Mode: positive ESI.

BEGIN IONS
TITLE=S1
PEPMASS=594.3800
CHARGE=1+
60.081 3
86.097 18 C5H12N+
104.107 25 C5H14NO+
125.000 6 C2H6O4P+
184.074 100 C5H15NO4P+
185.077 6
END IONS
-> Tentatively the lipid PC 21:1;O (C29H56NO9P, [M+H]+). Estimated probability 0.53. RT = 5.3 min

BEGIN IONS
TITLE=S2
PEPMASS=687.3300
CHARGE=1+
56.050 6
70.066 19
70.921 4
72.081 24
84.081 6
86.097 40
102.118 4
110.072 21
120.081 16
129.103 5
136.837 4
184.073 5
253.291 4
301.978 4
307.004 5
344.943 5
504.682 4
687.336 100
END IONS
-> Small ions: 129.103 C6H13N2O+, 120.081 C8H10N+, 110.072 C5H8N3+, 86.097 C5H12N+, 84.081 C5H10N+, 72.081 C4H10N+, 70.066 C4H8N+, 56.050 C3H6N+. RT = 4.4 min

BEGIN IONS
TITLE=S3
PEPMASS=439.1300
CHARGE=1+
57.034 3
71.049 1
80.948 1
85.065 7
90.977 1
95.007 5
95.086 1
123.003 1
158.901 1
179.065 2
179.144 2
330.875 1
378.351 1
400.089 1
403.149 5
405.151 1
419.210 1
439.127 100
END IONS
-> Small ions: 95.086 C7H11+, 85.065 C5H9O+, 71.049 C4H7O+, 57.034 C3H5O+. RT = 4.1 min

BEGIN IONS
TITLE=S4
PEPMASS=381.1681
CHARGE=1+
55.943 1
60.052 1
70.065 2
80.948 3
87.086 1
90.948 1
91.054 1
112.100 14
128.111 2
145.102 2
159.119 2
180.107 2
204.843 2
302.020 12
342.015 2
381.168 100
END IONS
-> Small ions: 145.102 C11H13+, 91.054 C7H7+, 70.065 C4H8N+. RT = 4.2 min

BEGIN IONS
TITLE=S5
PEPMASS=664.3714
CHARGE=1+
57.034 10 C3H5O+
75.044 6 C3H7O2+
85.065 22 C5H9O+
87.044 4
107.049 5 C7H7O+
133.065 6 C9H9O+
135.081 43 C9H11O+
136.085 3
159.102 5 C8H15O3+
161.096 7 C11H13O+
173.097 23 C12H13O+
191.107 100 C12H15O2+
192.111 14
247.133 4
265.144 4
323.164 5 C21H23O3+
END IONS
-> Ion formula probably C35H54NO11+. Estimated probability 0.54. RT = 4.9 min.
Ranked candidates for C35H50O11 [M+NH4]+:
C=C(C)C=CC(O)C(C)(O)C1C(O)CC2(C)C3CCc4c(cc(OC5OC(CO)C(O)C(O)C5O)c(O)c4C)C3(C)C(=O)CC12C, p=0.23
C=C(C)CCC(=O)C(C)(O)C1C(O)CC2(C)C3CCc4c(cc(OC5OC(CO)C(O)C(O)C5O)c(O)c4C)C3(C)C(=O)CC12C, p=0.04
other, p=0.73

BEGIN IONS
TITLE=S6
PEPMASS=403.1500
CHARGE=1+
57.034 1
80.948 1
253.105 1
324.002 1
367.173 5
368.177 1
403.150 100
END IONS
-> Losses from the precursor: HCl to 367.173. Small ions: 57.034 C3H5O+. RT = 4.0 min

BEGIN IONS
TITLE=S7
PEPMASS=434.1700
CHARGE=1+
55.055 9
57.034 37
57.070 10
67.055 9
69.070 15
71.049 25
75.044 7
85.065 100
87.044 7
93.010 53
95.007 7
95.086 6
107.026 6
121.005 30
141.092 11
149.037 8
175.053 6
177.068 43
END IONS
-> Small ions: 141.092 C8H13O2+, 95.086 C7H11+, 87.044 C4H7O2+, 85.065 C5H9O+, 75.044 C3H7O2+, 71.049 C4H7O+, 69.070 C5H9+, 67.055 C5H7+, 57.070 C4H9+, 57.034 C3H5O+, 55.055 C4H7+. RT = 4.1 min

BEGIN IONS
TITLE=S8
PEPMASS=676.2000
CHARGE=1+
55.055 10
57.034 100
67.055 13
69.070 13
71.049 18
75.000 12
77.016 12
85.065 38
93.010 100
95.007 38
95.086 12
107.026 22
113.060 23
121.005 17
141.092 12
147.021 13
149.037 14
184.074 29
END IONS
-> Small ions: 141.092 C8H13O2+, 113.060 C6H9O2+, 95.086 C7H11+, 85.065 C5H9O+, 71.049 C4H7O+, 69.070 C5H9+, 67.055 C5H7+, 57.034 C3H5O+, 55.055 C4H7+. Candidate ion formulas, none certain: C28H39NO16P+, score 0.09. RT = 5.3 min

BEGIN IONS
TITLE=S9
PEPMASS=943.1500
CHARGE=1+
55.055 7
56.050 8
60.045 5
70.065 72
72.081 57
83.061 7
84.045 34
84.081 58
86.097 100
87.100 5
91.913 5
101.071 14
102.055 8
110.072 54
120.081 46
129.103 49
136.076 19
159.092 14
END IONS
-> Small ions: 159.092 C10H11N2+, 136.076 C8H10NO+, 129.103 C6H13N2O+, 120.081 C8H10N+, 110.072 C5H8N3+, 102.055 C4H8NO2+, 101.071 C4H9N2O+, 86.097 C5H12N+, 84.081 C5H10N+, 84.045 C4H6NO+, 83.061 C4H7N2+, 72.081 C4H10N+, 70.065 C4H8N+, 60.045 C2H6NO+, 56.050 C3H6N+, 55.055 C4H7+. RT = 4.0 min

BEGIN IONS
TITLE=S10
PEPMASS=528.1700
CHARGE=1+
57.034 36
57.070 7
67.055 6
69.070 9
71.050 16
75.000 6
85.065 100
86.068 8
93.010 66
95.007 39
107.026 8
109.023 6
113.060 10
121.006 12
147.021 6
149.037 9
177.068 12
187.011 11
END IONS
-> Small ions: 113.060 C6H9O2+, 85.065 C5H9O+, 71.050 C4H7O+, 69.070 C5H9+, 67.055 C5H7+, 57.070 C4H9+, 57.034 C3H5O+. RT = 4.7 min

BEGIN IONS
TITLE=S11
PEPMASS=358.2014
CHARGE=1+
135.081 22 C9H11O+
161.096 21 C11H13O+ (C10H15NO3 lost)
191.107 100 C12H15O2+ (piece *C(C)(C)c1ccc(OCC2CO2)cc1)
192.111 16
END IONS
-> [M+NH4]+ of C21H24O4, probably Bisphenol A diglycidyl ether, CC(C)(c1ccc(OCC2CO2)cc1)c1ccc(OCC2CO2)cc1. Likely class: Benzene and substituted derivatives. Estimated probability 0.90. RT = 5.1 min.
Ranked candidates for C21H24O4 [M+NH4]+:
Bisphenol A diglycidyl ether, CC(C)(c1ccc(OCC2CO2)cc1)c1ccc(OCC2CO2)cc1, p=0.90
other, p=0.10

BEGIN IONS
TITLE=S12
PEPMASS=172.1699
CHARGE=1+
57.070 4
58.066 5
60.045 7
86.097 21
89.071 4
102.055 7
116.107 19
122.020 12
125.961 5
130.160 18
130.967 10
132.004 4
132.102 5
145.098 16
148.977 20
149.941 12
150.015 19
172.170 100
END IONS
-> Ion C10H22NO+, likely [M+H]+ of C10H21NO; structure open. RT = 4.1 min

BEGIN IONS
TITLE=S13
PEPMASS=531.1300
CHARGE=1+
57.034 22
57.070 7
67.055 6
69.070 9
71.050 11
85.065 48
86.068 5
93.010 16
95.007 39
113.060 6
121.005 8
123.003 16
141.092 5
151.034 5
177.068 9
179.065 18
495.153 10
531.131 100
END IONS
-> Losses from the precursor: HCl to 495.153. Small ions: 141.092 C8H13O2+, 113.060 C6H9O2+, 85.065 C5H9O+, 71.050 C4H7O+, 69.070 C5H9+, 67.055 C5H7+, 57.070 C4H9+, 57.034 C3H5O+. RT = 4.8 min

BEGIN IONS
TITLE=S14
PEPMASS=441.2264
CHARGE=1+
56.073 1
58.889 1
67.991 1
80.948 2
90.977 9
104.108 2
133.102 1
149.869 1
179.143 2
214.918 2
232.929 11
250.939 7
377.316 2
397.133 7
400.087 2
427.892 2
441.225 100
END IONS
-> Small ions: 133.102 C10H13+, 104.108 C5H14NO+. RT = 4.4 min

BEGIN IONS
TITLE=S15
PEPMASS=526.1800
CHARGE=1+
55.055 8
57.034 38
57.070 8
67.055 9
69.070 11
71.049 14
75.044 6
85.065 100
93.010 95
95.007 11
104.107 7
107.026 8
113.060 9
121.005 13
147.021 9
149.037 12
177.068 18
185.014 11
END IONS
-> Small ions: 113.060 C6H9O2+, 104.107 C5H14NO+, 85.065 C5H9O+, 75.044 C3H7O2+, 71.049 C4H7O+, 69.070 C5H9+, 67.055 C5H7+, 57.070 C4H9+, 57.034 C3H5O+, 55.055 C4H7+. RT = 4.7 min

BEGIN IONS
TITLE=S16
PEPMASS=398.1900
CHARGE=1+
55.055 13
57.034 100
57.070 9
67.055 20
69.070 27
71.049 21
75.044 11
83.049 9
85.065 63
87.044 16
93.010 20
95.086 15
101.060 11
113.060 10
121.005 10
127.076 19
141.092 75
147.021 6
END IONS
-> Small ions: 141.092 C8H13O2+, 127.076 C7H11O2+, 113.060 C6H9O2+, 101.060 C5H9O2+, 95.086 C7H11+, 87.044 C4H7O2+, 85.065 C5H9O+, 83.049 C5H7O+, 75.044 C3H7O2+, 71.049 C4H7O+, 69.070 C5H9+, 67.055 C5H7+, 57.070 C4H9+, 57.034 C3H5O+, 55.055 C4H7+. Candidate ion formulas, none certain: C24H29ClNO2+, score 0.12. RT = 4.0 min

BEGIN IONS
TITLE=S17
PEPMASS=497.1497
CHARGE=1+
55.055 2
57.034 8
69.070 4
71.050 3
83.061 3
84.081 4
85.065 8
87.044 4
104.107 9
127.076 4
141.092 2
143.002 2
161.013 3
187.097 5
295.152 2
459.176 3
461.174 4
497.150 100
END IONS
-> Losses from the precursor: HCl to 461.174. Small ions: 141.092 C8H13O2+, 127.076 C7H11O2+, 104.107 C5H14NO+, 87.044 C4H7O2+, 85.065 C5H9O+, 84.081 C5H10N+, 83.061 C4H7N2+, 71.050 C4H7O+, 69.070 C5H9+, 57.034 C3H5O+, 55.055 C4H7+. Candidate ion formulas, none certain: C24H25N4O6S+, score 0.12. RT = 4.8 min

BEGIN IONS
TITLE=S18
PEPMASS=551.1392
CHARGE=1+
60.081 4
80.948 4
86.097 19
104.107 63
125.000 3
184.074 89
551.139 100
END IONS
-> Small ions: 104.107 C5H14NO+, 86.097 C5H12N+. RT = 3.9 min

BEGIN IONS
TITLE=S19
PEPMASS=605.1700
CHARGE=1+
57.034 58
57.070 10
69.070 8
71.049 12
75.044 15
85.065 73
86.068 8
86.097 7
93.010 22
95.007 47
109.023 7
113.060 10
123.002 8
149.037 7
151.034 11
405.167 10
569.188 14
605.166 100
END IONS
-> Small ions: 113.060 C6H9O2+, 86.097 C5H12N+, 85.065 C5H9O+, 75.044 C3H7O2+, 71.049 C4H7O+, 69.070 C5H9+, 57.070 C4H9+, 57.034 C3H5O+. RT = 4.4 min

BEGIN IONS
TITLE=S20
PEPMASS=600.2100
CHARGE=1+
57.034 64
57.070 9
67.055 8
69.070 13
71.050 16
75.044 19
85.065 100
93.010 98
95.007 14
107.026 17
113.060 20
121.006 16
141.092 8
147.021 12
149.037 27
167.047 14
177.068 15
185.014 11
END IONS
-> Small ions: 141.092 C8H13O2+, 113.060 C6H9O2+, 85.065 C5H9O+, 75.044 C3H7O2+, 71.050 C4H7O+, 69.070 C5H9+, 67.055 C5H7+, 57.070 C4H9+, 57.034 C3H5O+. RT = 4.4 min

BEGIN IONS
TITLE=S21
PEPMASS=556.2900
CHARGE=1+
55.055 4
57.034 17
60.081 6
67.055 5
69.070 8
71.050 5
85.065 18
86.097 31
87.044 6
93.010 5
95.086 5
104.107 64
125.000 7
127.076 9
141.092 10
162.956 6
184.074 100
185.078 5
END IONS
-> Small ions: 141.092 C8H13O2+, 127.076 C7H11O2+, 104.107 C5H14NO+, 95.086 C7H11+, 87.044 C4H7O2+, 86.097 C5H12N+, 85.065 C5H9O+, 71.050 C4H7O+, 69.070 C5H9+, 67.055 C5H7+, 60.081 C3H10N+, 57.034 C3H5O+. RT = 5.0 min

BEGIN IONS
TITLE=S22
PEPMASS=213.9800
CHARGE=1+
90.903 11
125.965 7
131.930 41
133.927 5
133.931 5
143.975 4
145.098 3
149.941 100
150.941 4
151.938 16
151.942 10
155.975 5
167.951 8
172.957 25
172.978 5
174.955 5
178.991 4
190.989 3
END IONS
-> Reads as inorganic or metal-containing ion. Estimated probability 0.80. RT = 4.7 min

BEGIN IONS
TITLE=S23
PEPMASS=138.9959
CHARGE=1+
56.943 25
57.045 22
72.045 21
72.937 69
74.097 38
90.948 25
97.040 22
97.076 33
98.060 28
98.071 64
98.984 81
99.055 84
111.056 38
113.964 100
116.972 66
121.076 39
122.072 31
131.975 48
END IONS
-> No annotation. RT = 5.3 min

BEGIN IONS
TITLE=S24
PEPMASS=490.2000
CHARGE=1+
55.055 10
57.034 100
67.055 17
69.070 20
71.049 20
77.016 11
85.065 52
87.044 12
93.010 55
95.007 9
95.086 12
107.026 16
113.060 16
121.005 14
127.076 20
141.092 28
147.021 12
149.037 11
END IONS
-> Small ions: 141.092 C8H13O2+, 127.076 C7H11O2+, 113.060 C6H9O2+, 95.086 C7H11+, 87.044 C4H7O2+, 85.065 C5H9O+, 71.049 C4H7O+, 69.070 C5H9+, 67.055 C5H7+, 57.034 C3H5O+, 55.055 C4H7+. Candidate ion formulas, none certain: C25H33NO7P+, score 0.25. RT = 4.8 min

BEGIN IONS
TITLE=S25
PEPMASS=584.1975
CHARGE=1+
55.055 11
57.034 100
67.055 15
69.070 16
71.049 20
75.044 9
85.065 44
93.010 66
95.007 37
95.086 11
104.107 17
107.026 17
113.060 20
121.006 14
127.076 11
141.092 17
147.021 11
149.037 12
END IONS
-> Small ions: 141.092 C8H13O2+, 127.076 C7H11O2+, 113.060 C6H9O2+, 104.107 C5H14NO+, 95.086 C7H11+, 85.065 C5H9O+, 75.044 C3H7O2+, 71.049 C4H7O+, 69.070 C5H9+, 67.055 C5H7+, 57.034 C3H5O+, 55.055 C4H7+. RT = 5.1 min

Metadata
Organism: Mus musculus
Instrument: Q Exactive
Preparation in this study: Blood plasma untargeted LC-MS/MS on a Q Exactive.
Study design: Mice were raised for 10 weeks under normal oxygen or intermittent hypoxia. Blood plasma was profiled by untargeted LC-MS to look for metabolic differences.
Material: blood plasma
Time: 10 weeks
Study: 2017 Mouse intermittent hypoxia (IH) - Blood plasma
Tags: intermittent hypoxia, Blood plasma
Repository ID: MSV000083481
